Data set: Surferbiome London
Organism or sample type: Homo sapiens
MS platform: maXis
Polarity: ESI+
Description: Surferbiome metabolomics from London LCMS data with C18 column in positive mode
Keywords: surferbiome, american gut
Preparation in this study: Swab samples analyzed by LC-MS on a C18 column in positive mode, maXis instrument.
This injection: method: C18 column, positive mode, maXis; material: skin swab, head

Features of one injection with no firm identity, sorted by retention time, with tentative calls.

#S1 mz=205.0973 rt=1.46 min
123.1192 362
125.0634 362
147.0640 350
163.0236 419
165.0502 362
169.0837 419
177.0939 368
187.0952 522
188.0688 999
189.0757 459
Losses from the precursor: NH3 to 188.0688.

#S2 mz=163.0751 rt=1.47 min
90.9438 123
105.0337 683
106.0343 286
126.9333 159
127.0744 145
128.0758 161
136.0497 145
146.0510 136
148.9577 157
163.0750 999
Ion formula probably C10H11O2+. May be an in-source fragment.

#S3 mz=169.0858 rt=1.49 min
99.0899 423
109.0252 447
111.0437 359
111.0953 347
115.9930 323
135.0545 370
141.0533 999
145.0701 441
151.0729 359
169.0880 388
Likely formula C9H12O3 ([M+H]+, ion C9H13O3+).

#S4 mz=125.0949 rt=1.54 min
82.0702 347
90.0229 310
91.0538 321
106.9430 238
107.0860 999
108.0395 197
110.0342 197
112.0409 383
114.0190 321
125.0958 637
Small ions: 107.0860 C8H11+.

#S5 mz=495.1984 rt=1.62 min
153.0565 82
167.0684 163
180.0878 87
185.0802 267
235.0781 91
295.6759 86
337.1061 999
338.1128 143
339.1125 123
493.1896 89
Unassigned.

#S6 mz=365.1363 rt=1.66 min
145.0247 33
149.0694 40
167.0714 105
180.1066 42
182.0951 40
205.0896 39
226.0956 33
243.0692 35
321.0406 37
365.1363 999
Ion formula probably C20H22NaO5+. Another ion of the same compound would help confirm this.

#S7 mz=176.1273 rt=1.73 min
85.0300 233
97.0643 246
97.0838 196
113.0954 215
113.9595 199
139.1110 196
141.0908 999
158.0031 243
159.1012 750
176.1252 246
Ion formula probably C8H18NO3+.

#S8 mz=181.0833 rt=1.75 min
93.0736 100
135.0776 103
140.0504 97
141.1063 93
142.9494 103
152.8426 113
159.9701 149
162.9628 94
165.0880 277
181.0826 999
Ion formula probably C8H14NaO3+. Another ion of the same compound would help confirm this.

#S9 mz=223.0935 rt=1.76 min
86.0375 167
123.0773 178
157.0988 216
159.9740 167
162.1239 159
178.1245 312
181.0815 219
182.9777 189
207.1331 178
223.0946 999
Ion formula probably C10H16NaO4+. A better scan would help confirm this.

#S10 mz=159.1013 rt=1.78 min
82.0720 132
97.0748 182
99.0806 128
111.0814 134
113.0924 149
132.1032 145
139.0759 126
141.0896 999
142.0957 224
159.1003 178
Ion formula probably C8H15O3+.

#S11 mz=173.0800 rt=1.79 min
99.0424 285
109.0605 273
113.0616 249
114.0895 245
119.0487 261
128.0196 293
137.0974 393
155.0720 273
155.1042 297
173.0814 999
Ion formula probably C8H13O4+. A better scan would help confirm this. Some main peaks are unassigned, so the spectrum may be mixed.

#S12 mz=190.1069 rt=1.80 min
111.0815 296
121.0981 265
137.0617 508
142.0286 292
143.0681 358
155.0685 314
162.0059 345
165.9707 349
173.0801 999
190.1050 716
Losses from the precursor: NH3 to 173.0801, H2O + NH3 to 155.0685.

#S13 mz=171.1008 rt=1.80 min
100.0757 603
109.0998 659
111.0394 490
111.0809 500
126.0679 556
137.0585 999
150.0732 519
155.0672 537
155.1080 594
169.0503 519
Ion formula probably C9H15O3+. A better scan would help confirm this.

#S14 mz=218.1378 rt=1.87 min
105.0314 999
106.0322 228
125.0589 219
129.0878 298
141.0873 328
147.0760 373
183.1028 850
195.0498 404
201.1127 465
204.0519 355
The ion is C10H20NO4+. A better scan would help confirm this. Some main peaks are unassigned, so the spectrum may be mixed.

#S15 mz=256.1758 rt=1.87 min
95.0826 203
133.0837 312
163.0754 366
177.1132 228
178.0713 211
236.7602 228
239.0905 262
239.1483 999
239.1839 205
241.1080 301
Losses from the precursor: NH3 to 239.1483.
